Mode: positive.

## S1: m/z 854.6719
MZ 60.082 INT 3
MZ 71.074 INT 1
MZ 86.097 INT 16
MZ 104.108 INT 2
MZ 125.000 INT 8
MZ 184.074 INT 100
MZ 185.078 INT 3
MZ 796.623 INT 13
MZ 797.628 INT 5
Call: Tentative composition C49H93NO8P+. RT 799 s.
Annotated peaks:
  86.097 C5H12N+
  125.000 C2H6O4P+
  796.623 C46H87NO7P+ loss of C3H6O

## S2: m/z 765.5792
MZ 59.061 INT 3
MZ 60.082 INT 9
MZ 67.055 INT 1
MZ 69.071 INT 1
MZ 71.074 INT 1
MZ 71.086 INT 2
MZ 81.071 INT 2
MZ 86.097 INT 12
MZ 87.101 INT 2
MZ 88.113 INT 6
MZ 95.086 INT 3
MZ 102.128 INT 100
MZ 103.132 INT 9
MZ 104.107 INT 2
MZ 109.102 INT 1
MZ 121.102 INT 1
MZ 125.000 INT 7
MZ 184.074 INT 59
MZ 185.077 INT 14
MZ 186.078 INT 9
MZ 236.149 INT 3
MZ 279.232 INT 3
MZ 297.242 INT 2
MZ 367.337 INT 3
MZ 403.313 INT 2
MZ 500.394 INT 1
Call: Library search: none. No confident formula. Small ions: 102.128 C6H16N+, 88.113 C5H14N+, 86.097 C5H12N+, 60.082 C3H10N+. RT 817 s.

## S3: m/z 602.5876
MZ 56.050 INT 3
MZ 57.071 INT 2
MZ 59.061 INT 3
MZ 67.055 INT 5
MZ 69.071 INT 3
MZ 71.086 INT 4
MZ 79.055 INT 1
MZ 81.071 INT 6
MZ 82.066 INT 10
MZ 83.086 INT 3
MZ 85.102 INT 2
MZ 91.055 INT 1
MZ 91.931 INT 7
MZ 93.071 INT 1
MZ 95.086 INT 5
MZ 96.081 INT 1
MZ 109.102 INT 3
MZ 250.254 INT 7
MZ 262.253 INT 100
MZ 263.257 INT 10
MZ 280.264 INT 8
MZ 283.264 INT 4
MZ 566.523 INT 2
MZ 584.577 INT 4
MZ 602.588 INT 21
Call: A weak lead: Cer 40:2;O2, C40H77NO3, [M+H-H2O]+. RT 853 s.
Annotated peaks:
  67.055 C5H7+
  81.071 C6H9+
  82.066 C5H8N+
  95.086 C7H11+
  250.254 C17H32N+
  262.253 C18H32N+
  280.264 C18H34NO+
  584.577 C40H74NO+ loss of H2O
  602.588 precursor

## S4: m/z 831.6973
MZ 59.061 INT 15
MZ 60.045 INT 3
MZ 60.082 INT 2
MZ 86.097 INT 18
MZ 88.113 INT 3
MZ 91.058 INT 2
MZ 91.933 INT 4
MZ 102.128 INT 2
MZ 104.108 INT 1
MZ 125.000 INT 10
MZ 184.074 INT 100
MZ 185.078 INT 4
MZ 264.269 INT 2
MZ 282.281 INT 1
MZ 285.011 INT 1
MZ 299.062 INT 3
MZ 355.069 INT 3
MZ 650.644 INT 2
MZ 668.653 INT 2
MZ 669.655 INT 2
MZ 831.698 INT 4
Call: Tentative composition C47H96N2O7P+. Another ion of the same compound would help confirm this. RT 863 s.
Annotated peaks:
  59.061 C2H7N2+
  86.097 C5H12N+
  831.698 precursor

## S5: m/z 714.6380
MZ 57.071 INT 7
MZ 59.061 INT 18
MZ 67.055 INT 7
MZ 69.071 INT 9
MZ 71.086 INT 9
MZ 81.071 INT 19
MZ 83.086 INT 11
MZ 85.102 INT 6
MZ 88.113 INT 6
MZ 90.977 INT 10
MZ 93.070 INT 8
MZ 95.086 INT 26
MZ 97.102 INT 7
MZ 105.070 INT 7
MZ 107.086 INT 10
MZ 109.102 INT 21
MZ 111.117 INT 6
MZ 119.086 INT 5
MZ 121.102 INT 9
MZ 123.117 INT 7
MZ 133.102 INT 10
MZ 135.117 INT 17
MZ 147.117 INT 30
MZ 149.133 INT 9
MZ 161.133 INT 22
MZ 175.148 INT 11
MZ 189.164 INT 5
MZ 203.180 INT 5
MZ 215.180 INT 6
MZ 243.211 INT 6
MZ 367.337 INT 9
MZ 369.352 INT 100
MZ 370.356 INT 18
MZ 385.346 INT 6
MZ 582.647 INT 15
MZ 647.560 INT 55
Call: Tentative composition C46H84NO4+. RT 901 s.
Annotated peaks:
  57.071 C4H9+
  67.055 C5H7+
  69.071 C5H9+
  71.086 C5H11+
  81.071 C6H9+
  83.086 C6H11+
  85.102 C6H13+
  93.070 C7H9+
  95.086 C7H11+
  97.102 C7H13+
  105.070 C8H9+
  107.086 C8H11+
  109.102 C8H13+
  111.117 C8H15+
  119.086 C9H11+
  121.102 C9H13+
  123.117 C9H15+
  133.102 C10H13+
  135.117 C10H15+
  147.117 C11H15+
  149.133 C11H17+
  161.133 C12H17+
  175.148 C13H19+
  189.164 C14H21+
  203.180 C15H23+
  215.180 C16H23+
  243.211 C18H27+
  367.337 C27H43+
  369.352 C27H45+
  385.346 C27H45O+

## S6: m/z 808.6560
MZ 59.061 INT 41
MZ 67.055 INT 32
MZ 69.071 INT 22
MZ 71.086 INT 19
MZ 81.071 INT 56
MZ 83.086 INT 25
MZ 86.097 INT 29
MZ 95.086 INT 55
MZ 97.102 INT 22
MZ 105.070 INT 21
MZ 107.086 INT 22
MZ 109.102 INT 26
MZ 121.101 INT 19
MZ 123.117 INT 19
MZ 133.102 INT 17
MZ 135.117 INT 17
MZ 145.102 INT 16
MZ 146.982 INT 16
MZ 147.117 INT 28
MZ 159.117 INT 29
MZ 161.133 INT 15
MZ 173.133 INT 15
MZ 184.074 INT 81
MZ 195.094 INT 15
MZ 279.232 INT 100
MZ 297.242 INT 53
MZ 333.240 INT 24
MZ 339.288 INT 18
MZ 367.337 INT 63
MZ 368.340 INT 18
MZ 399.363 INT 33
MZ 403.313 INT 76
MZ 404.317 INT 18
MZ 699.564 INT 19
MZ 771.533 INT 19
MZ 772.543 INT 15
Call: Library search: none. No confident formula. Small ions: 107.086 C8H11+, 97.102 C7H13+, 95.086 C7H11+, 86.097 C5H12N+, 83.086 C6H11+, 81.071 C6H9+, 71.086 C5H11+, 69.071 C5H9+, 67.055 C5H7+, 59.061 C2H7N2+. RT 901 s.

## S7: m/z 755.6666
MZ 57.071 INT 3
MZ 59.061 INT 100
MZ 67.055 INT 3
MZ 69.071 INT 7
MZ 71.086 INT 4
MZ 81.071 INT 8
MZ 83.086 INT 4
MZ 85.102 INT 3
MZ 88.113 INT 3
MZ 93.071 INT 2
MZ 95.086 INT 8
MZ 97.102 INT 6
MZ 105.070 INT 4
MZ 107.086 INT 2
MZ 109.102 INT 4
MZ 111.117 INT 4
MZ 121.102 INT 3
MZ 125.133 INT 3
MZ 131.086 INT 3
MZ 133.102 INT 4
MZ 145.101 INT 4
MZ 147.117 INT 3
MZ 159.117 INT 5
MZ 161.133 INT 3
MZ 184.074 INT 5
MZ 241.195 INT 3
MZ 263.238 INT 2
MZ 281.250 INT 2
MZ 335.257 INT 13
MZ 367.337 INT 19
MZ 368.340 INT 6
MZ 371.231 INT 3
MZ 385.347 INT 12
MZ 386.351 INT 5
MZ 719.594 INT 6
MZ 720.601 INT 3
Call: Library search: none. No confident formula. Small ions: 97.102 C7H13+, 95.086 C7H11+, 81.071 C6H9+, 69.071 C5H9+, 59.061 C2H7N2+. RT 902 s.

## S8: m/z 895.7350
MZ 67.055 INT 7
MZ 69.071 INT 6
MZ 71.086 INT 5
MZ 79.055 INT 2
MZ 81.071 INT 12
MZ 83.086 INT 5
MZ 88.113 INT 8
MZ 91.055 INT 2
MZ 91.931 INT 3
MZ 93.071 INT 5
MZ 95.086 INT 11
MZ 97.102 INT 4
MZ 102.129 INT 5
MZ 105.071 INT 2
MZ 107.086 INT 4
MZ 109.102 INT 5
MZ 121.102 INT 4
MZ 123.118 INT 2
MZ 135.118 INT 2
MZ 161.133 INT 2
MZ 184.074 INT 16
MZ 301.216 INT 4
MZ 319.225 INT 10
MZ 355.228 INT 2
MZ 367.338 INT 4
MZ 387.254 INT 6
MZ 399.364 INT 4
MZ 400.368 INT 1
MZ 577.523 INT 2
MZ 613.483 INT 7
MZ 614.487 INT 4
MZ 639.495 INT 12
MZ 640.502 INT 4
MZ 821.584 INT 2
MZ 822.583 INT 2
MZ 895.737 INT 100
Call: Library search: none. No confident formula. Small ions: 161.133 C12H17+, 135.118 C10H15+, 123.118 C9H15+, 121.102 C9H13+, 109.102 C8H13+, 107.086 C8H11+, 105.071 C8H9+, 102.129 C6H16N+, 97.102 C7H13+, 93.071 C7H9+, 91.055 C7H7+, 88.113 C5H14N+, 83.086 C6H11+, 81.071 C6H9+, 79.055 C6H7+, 71.086 C5H11+, 69.071 C5H9+, 67.055 C5H7+. RT 903 s.

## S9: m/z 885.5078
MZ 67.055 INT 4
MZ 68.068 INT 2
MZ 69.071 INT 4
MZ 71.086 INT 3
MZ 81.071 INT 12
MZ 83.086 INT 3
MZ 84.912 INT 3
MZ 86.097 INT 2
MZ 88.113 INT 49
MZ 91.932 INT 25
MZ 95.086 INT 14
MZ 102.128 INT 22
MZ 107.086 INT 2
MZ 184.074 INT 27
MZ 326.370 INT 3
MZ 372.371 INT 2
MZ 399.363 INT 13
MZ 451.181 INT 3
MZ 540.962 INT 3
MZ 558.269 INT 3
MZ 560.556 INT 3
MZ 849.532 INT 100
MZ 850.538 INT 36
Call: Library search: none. No confident formula. Precursor loses HCl to 849.532. Small ions: 102.128 C6H16N+, 88.113 C5H14N+, 81.071 C6H9+. RT 933 s.

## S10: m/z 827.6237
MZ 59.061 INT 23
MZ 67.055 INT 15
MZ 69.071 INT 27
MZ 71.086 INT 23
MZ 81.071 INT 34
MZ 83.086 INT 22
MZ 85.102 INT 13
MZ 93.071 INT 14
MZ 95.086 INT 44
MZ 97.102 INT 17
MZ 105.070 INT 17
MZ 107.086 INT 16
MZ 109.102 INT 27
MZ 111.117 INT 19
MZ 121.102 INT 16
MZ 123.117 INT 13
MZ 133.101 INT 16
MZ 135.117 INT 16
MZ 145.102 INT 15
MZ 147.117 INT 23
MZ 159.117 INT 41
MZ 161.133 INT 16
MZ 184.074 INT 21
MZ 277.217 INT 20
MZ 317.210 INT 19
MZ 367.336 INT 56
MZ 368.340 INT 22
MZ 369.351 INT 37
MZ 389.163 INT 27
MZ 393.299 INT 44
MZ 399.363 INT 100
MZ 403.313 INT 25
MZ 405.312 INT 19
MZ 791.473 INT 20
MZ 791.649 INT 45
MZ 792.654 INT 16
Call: Tentative composition C46H88N2O8P+. Another ion of the same compound would help confirm this. RT 944 s.
Annotated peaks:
  59.061 C2H7N2+
  67.055 C5H7+
  69.071 C5H9+
  71.086 C5H11+
  81.071 C6H9+
  83.086 C6H11+
  85.102 C6H13+
  93.071 C7H9+
  95.086 C7H11+
  97.102 C7H13+
  105.070 C8H9+
  107.086 C8H11+
  109.102 C8H13+
  111.117 C8H15+
  121.102 C9H13+
  123.117 C9H15+
  133.101 C10H13+
  135.117 C10H15+
  145.102 C11H13+
  147.117 C11H15+
  159.117 C12H15+
  161.133 C12H17+
  277.217 C18H29O2+
  317.210 C15H29N2O5+

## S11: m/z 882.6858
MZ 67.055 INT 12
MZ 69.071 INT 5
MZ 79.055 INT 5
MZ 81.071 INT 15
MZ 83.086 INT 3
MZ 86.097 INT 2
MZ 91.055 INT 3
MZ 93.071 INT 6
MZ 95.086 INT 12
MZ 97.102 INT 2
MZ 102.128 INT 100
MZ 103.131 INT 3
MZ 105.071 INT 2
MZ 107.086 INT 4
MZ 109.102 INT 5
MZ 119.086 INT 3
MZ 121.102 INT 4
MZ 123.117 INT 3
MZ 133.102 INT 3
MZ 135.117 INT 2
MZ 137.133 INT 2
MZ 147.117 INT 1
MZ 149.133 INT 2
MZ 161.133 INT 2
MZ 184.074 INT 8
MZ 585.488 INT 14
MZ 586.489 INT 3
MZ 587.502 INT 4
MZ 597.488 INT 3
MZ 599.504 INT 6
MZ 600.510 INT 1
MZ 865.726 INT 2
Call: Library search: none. No confident formula. Small ions: 109.102 C8H13+, 102.128 C6H16N+, 95.086 C7H11+, 93.071 C7H9+, 81.071 C6H9+, 79.055 C6H7+, 67.055 C5H7+. RT 946 s.

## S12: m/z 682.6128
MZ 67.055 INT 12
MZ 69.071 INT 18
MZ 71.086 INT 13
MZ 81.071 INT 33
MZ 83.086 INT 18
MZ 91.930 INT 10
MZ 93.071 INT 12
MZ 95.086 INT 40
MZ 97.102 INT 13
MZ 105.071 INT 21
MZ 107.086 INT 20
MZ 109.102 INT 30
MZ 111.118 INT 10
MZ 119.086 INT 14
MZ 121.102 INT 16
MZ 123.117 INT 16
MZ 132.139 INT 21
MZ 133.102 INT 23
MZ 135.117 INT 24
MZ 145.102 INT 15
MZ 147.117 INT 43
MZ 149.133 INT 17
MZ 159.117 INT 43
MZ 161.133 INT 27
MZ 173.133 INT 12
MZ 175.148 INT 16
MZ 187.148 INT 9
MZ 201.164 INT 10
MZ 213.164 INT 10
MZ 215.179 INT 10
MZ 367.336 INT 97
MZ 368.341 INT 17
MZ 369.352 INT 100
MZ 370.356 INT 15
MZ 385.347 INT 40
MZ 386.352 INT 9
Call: Tentative composition C45H80NO3+. Likely class: Steroids and steroid derivatives. RT 946 s.
Annotated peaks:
  67.055 C5H7+
  69.071 C5H9+
  71.086 C5H11+
  81.071 C6H9+
  83.086 C6H11+
  93.071 C7H9+
  95.086 C7H11+
  97.102 C7H13+
  105.071 C8H9+
  107.086 C8H11+
  109.102 C8H13+
  111.118 C8H15+
  119.086 C9H11+
  121.102 C9H13+
  123.117 C9H15+
  133.102 C10H13+
  135.117 C10H15+
  145.102 C11H13+
  147.117 C11H15+
  149.133 C11H17+
  159.117 C12H15+
  161.133 C12H17+
  173.133 C13H17+
  175.148 C13H19+
  187.148 C14H19+
  201.164 C15H21+
  213.164 C16H21+
  215.179 C16H23+
  367.336 C27H43+
  369.352 C27H45+
  385.347 C27H45O+

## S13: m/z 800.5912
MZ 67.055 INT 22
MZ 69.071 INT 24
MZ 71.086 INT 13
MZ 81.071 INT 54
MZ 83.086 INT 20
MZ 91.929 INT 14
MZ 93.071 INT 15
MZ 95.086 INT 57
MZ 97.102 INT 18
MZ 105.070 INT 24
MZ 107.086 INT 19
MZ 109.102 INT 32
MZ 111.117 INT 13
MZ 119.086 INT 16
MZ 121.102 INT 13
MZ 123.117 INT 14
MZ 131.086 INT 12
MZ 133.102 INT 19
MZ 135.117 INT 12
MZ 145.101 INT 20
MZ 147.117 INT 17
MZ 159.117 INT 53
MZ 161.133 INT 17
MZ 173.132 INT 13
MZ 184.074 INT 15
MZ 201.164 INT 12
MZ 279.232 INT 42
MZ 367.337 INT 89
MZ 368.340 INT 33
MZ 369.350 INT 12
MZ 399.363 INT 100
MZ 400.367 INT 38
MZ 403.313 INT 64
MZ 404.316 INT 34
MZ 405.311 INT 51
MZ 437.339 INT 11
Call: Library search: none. No confident formula. Small ions: 111.117 C8H15+, 97.102 C7H13+, 95.086 C7H11+, 93.071 C7H9+, 83.086 C6H11+, 81.071 C6H9+, 71.086 C5H11+, 69.071 C5H9+, 67.055 C5H7+. RT 947 s.

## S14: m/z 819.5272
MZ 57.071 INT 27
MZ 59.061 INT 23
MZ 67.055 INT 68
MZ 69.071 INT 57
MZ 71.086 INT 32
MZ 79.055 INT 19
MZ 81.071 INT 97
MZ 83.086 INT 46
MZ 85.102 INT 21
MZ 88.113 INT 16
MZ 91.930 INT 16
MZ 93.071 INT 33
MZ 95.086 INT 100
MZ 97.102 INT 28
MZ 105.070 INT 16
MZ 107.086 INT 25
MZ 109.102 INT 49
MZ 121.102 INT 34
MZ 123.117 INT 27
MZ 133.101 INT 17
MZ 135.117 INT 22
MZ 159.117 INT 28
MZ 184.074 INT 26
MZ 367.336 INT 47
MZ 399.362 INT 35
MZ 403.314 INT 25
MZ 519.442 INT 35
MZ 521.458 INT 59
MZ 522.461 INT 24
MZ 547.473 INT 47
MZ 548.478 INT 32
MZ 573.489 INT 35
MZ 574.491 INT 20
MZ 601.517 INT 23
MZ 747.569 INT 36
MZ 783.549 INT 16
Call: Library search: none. No confident formula. Small ions: 97.102 C7H13+, 95.086 C7H11+, 93.071 C7H9+, 88.113 C5H14N+, 85.102 C6H13+, 83.086 C6H11+, 81.071 C6H9+, 79.055 C6H7+, 71.086 C5H11+, 69.071 C5H9+, 67.055 C5H7+, 59.061 C2H7N2+, 57.071 C4H9+. RT 948 s.

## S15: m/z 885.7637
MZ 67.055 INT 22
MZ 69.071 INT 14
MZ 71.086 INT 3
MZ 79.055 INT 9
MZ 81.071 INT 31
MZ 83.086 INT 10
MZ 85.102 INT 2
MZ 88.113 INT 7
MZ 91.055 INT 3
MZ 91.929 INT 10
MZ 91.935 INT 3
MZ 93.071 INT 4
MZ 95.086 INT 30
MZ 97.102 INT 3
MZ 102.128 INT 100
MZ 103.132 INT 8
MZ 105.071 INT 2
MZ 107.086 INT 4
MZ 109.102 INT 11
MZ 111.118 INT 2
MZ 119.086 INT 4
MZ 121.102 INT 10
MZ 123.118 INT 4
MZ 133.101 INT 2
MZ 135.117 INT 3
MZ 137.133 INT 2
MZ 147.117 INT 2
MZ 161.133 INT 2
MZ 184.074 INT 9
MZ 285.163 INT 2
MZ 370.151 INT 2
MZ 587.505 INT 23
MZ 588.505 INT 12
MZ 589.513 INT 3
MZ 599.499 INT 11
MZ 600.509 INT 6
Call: Tentative composition C55H101N2O6+. Another ion of the same compound would help confirm this. RT 961 s.
Annotated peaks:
  67.055 C5H7+
  69.071 C5H9+
  79.055 C6H7+
  81.071 C6H9+
  83.086 C6H11+
  88.113 C5H14N+
  93.071 C7H9+
  95.086 C7H11+
  102.128 C6H16N+
  109.102 C8H13+
  121.102 C9H13+
  588.505 C37H66NO4+
  599.499 C34H67N2O6+

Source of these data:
Organism: Homo sapiens
MS platform: Q-Exactive
Preparation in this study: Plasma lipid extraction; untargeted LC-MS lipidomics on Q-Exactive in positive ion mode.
Clinical group: normal control
Method: positive mode LC-MS, Q-Exactive
Material: plasma
Data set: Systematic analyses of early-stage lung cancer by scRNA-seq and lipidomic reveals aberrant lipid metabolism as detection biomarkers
